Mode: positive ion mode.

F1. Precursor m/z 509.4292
>30%	356.3505 [C22H46NO2+]
10-30%	154.1277, 478.3927
<10%	492.4540
Call: Ion formula probably C30H57N2O4+. (p = 0.50). tR 13.3 min.

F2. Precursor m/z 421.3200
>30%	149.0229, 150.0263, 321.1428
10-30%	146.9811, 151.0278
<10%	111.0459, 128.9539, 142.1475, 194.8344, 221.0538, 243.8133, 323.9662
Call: Ion formula probably C26H43O4+. The selected precursor is its M+2 isotope peak. tR 13.3 min.

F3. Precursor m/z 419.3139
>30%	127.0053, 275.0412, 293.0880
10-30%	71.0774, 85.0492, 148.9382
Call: Ion formula C26H43O4+; adduct and structure open. A better scan would help confirm this. Much of the strong signal is not assigned to this ion. tR 13.4 min.

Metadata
Source: Homo sapiens
Mass spectrometer: LTQ Velos ETD
Material: blood plasma
Clinical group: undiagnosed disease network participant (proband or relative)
Method: LC-MS/MS lipidomics, positive mode
Title: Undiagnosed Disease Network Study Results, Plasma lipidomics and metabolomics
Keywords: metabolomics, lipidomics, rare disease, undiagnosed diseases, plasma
